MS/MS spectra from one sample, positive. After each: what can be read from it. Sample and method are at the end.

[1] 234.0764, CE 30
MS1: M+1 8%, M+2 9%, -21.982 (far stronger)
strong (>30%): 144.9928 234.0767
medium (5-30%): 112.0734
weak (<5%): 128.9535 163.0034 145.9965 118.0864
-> C7H17NNaO4S+; most likely C7H17NO4S as [M+Na]+. No structure assigned. Class: Organic sulfonic acids and derivatives. (p = 0.87). It comes off at 86 s.
Peak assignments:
234.0767: C7H17NNaO4S+ (precursor)
144.9928: C3H6NaO3S+ (C4H11NO lost)
112.0734: C4H11NNaO+
Possible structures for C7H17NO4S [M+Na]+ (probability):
C[N+](C)(CCO)CCCS(=O)(=O)[O-] (32%)
something else (68%)

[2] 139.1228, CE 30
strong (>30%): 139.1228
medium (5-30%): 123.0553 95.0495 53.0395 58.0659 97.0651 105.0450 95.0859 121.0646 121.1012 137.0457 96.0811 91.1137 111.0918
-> Best ion formula, uncertain: C8H15N2+. The spectrum may be mixed. It comes off at 87 s.

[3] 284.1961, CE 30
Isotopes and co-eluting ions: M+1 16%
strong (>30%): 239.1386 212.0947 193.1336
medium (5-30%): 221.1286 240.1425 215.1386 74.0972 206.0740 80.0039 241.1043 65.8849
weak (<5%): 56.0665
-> Losses from the precursor: C2H7N to 239.1386, C3H9NO2 to 193.1336. Small ions: 74.0972 C4H12N+. It comes off at 87 s.

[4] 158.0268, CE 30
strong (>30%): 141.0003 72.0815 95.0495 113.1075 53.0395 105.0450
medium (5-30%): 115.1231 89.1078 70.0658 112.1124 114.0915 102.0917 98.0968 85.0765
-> Likely Benzenesulfonamide, NS(=O)(=O)c1ccccc1 or a close isomer (C6H7NO2S, [M+H]+). The spectrum may be mixed. It comes off at 87 s.

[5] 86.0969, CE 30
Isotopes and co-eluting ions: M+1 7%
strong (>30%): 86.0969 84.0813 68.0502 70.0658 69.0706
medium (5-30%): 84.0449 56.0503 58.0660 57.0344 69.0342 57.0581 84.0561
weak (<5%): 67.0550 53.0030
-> C5H12N+; most likely C5H11N as [M+H]+. No structure assigned. It comes off at 88 s.

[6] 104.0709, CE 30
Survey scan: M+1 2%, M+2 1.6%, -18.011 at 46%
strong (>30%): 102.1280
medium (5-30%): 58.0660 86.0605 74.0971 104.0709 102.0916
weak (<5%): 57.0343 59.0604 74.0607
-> Best ion formula, uncertain: C4H10NO2+. Much of the strong signal is not assigned to this ion. It comes off at 88 s.

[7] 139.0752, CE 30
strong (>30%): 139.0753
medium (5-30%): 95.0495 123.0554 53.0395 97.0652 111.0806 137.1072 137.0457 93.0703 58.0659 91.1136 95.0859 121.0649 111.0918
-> C8H11O2+; most likely C8H10O2 as [M+H]+. No structure assigned. The spectrum may be mixed. It comes off at 88 s.

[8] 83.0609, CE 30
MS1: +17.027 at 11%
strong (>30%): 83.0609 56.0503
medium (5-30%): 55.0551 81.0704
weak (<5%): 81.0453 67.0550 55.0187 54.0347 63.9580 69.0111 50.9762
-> Best ion formula, uncertain: C4H7N2+. (p = 0.83). It comes off at 89 s.
Peak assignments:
83.0609: C4H7N2+ (precursor)
56.0503: C3H6N+ (HCN lost)
Possible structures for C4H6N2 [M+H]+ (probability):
Fomepizole, Cc1cn[nH]c1 (12%)
4-methylimidazole, Cc1cnc[nH]1 (7%)
1-Methylimidazole, Cn1ccnc1 (5%)
2-Methylimidazole, Cc1ncc[nH]1 (4%)
something else (72%)

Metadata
Source: Mus musculus gut microbiota
Instrument: Thermo Q Exactive Orbitrap
Study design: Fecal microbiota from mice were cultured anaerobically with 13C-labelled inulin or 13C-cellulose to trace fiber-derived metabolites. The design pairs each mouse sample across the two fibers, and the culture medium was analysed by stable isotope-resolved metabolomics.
This injection: material: culture medium of fecal microbiota; method: HILIC positive mode; treatment: 13C-cellulose; dose: 4 g/L; time: 24 h
Project: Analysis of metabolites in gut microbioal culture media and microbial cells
